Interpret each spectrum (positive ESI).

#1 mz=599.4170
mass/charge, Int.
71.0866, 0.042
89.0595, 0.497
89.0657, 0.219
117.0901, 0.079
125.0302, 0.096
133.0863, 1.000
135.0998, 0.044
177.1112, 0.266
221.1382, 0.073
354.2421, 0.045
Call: Ion formula probably C33H59O9+. This scan alone may not settle the call. tR 574 s.
Candidates for C33H60O10 [M+H-H2O]+, with the chance of each: Nonoxynol-9, CCCCCCCCCc1ccc(OCCOCCOCCOCCOCCOCCOCCOCCOCCO)cc1: 0.30; something else: 0.70

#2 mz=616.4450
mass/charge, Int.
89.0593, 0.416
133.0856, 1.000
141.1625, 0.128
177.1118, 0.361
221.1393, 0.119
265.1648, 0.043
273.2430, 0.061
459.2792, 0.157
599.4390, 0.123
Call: Ion formula probably C33H62NO9+. Another ion of the same compound would help confirm this. tR 575 s.

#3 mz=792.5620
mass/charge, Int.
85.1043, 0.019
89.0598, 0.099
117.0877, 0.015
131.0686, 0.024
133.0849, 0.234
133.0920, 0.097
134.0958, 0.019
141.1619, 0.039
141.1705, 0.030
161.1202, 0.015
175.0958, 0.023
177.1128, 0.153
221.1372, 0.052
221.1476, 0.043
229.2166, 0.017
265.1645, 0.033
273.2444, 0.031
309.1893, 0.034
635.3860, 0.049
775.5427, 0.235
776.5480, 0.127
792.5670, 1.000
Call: [M+NH4]+ of C38H78O15; a weak lead is CCCCCCCCCCOCCOCCOCCOCCOCCOCCOCCOCCOCCOCCOCCOCCOCCOCCO or something close to it. Likely class: Organooxygen compounds. tR 579 s.
Candidates for C38H78O15 [M+NH4]+, with the chance of each: CCCCCCCCCCOCCOCCOCCOCCOCCOCCOCCOCCOCCOCCOCCOCCOCCOCCO: 0.42; something else: 0.58

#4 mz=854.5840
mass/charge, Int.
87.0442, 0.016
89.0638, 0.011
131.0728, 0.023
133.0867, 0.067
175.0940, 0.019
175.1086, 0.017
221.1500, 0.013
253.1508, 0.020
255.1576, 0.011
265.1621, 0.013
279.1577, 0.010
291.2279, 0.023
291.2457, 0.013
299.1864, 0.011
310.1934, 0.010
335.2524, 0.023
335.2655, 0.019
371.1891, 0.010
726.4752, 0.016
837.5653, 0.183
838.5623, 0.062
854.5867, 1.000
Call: Ion formula probably C43H84NO15+. This spectrum alone may not be enough to confirm it. tR 618 s.
Candidates for C43H80O15 [M+NH4]+, with the chance of each: CCCCCCCCCc1ccc(OCCOCCOCCOCCOCCOCCOCCOCCOCCOCCOCCOCCOCCOCCO)cc1: 0.28; something else: 0.72

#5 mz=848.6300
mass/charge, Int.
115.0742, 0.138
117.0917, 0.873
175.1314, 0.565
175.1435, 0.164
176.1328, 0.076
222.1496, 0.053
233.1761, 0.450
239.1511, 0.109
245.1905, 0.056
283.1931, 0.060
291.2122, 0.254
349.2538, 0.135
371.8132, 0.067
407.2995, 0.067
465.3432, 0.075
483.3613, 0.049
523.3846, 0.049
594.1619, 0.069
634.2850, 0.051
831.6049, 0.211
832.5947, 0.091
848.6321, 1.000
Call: Assigned ions: 831.6049 C42H87O15+, 291.2122 C22H27+, 233.1761 C12H25O4+, 175.1314 C9H19O3+, 117.0917 C6H13O2+, 115.0742 C6H11O2+. Likely CC(O)COC(C)COC(C)COC(C)COC(C)COC(C)COC(C)COC(C)COC(C)COC(C)COC(C)COC(C)COC(C)COC(C)CO (C42H86O15, [M+NH4]+). tR 622 s.
Candidates for C42H86O15 [M+NH4]+, with the chance of each: CC(O)COC(C)COC(C)COC(C)COC(C)COC(C)COC(C)COC(C)COC(C)COC(C)COC(C)COC(C)COC(C)COC(C)CO: 0.73; something else: 0.27

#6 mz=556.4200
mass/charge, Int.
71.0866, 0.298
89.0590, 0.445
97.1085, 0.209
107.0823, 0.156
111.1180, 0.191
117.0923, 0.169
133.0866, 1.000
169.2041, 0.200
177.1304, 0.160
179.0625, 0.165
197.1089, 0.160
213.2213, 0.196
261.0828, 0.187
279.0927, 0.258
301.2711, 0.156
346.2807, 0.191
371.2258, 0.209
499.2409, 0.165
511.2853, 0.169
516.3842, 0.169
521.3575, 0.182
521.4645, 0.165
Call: Ion formula probably C31H58NO7+. tR 637 s.

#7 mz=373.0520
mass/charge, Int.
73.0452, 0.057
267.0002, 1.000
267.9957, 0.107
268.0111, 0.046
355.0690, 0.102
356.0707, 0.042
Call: Likely siloxane background ion. tR 670 s.

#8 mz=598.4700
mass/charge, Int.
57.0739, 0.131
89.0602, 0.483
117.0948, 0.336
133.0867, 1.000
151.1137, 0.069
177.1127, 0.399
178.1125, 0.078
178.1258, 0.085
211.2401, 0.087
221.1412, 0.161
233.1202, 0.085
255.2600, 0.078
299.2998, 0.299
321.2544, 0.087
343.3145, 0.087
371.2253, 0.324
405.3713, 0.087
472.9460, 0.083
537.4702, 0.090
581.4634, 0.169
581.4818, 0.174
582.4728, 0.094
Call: Fragments: 405.3713 C27H49O2+, 211.2401 C15H31+. Ion formula probably C34H64NO7+. tR 718 s.

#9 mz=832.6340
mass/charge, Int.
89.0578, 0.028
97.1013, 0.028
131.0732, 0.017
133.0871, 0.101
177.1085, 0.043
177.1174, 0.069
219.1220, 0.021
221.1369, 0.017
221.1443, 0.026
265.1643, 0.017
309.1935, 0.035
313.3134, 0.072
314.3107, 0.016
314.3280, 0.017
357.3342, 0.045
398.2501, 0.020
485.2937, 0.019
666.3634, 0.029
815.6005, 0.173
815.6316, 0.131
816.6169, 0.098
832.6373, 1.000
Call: Main product ions: 357.3342 C22H45O3+, 219.1220 C10H19O5+, 133.0871 C6H13O3+, 97.1013 C7H13+. Ion formula probably C42H90NO14+. tR 738 s.

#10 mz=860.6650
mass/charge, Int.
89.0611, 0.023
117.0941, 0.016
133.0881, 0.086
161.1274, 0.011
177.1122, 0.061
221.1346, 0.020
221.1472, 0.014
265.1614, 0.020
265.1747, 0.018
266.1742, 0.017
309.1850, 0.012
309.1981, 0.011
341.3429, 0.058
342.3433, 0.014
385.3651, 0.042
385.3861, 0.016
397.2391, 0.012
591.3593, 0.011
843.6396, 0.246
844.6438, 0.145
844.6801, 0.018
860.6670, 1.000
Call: Ion formula probably C44H94NO14+. tR 778 s.

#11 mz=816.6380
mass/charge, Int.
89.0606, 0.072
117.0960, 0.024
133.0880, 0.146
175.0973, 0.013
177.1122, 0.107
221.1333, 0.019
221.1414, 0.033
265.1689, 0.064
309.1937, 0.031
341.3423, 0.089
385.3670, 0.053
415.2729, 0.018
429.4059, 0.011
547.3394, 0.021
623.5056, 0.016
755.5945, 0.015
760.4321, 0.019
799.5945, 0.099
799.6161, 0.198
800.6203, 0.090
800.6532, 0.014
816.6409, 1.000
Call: Ion formula probably C42H90NO13+. tR 779 s.

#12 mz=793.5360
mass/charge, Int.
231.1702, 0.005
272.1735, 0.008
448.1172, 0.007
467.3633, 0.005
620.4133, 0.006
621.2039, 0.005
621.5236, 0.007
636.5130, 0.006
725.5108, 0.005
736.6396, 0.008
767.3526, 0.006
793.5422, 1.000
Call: Ion formula probably C40H82KO12+. Another ion of the same compound would help confirm this. tR 781 s.

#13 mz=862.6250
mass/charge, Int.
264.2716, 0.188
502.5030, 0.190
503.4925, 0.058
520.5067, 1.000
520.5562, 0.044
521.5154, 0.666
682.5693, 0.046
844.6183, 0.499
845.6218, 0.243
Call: Main product ions: 844.6183 C46H86NO12+, 520.5067 C34H66NO2+. Ion C46H88NO13+, likely [M+H]+ of C46H87NO13; structure open. tR 787 s.

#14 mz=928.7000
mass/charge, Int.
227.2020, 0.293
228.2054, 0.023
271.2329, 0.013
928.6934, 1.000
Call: Ion C48H98NO15+, likely [M+NH4]+ of C48H94O15; structure open. tR 801 s.
Candidates for C48H94O15 [M+NH4]+, with the chance of each: CCCCCCCCCCCC(=O)OCCOCCOCCOCCOCCOCCOCCOCCOCCOCCOCCOCCOC(=O)CCCCCCCCCCC: 0.41; something else: 0.59

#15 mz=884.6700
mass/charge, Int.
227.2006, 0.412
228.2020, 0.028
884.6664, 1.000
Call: [M+NH4]+ of C46H90O14; probably CCCCCCCCCCCC(=O)OCCOCCOCCOCCOCCOCCOCCOCCOCCOCCOCCOC(=O)CCCCCCCCCCC or a near isomer. This scan alone may not settle the call. tR 804 s.
Candidates for C46H90O14 [M+NH4]+, with the chance of each: CCCCCCCCCCCC(=O)OCCOCCOCCOCCOCCOCCOCCOCCOCCOCCOCCOC(=O)CCCCCCCCCCC: 0.74; something else: 0.26

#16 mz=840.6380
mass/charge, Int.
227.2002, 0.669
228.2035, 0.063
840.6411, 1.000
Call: [M+NH4]+ of C44H86O13; probably CCCCCCCCCCCC(=O)OCCOCCOCCOCCOCCOCCOCCOCCOCCOCCOC(=O)CCCCCCCCCCC or a near isomer. tR 806 s.
Candidates for C44H86O13 [M+NH4]+, with the chance of each: CCCCCCCCCCCC(=O)OCCOCCOCCOCCOCCOCCOCCOCCOCCOCCOC(=O)CCCCCCCCCCC: 0.79; something else: 0.21

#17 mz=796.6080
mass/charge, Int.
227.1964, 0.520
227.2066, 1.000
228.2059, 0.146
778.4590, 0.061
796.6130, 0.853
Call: Ion formula probably C42H86NO12+. This scan alone may not settle the call. Much of the strong signal is not assigned to this ion. tR 807 s.

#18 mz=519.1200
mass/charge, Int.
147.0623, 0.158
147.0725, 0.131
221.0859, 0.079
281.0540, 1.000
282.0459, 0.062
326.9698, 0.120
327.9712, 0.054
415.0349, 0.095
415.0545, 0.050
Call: Likely siloxane background ion. tR 877 s.

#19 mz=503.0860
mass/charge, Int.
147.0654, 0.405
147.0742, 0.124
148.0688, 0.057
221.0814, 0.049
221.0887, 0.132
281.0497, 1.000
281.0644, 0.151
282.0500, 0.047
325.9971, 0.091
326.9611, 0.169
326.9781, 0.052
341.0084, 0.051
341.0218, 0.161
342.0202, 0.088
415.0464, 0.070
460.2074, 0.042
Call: Likely siloxane background ion. tR 877 s.

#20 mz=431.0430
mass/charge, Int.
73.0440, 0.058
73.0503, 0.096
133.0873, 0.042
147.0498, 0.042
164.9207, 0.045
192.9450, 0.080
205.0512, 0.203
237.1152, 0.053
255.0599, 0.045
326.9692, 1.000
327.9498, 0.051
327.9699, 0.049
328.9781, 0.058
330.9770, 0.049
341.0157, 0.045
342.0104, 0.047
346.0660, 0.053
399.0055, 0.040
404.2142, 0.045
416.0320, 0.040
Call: Likely inorganic or metal-containing ion. This scan alone may not settle the call. tR 879 s.

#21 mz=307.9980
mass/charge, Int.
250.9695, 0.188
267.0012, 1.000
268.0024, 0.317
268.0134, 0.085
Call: Likely siloxane background ion. tR 950 s.

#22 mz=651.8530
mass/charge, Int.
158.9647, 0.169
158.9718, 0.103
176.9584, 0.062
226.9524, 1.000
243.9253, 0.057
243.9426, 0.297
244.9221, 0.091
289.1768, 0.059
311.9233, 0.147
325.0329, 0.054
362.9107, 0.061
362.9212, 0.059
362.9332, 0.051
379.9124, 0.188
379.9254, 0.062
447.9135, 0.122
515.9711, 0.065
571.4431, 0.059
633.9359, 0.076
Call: Likely inorganic or metal-containing ion. tR 992 s.

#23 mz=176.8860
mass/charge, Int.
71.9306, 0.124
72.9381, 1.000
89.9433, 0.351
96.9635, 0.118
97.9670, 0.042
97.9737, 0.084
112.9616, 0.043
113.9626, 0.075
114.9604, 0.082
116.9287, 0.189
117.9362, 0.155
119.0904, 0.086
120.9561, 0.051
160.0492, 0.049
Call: Likely inorganic or metal-containing ion. tR 1042 s.

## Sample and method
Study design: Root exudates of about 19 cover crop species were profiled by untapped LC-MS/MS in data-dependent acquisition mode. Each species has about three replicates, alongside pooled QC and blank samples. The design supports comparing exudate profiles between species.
Run type: blank
Data set: CoverCrop RootExudates LCMS/MS DDA
Accession: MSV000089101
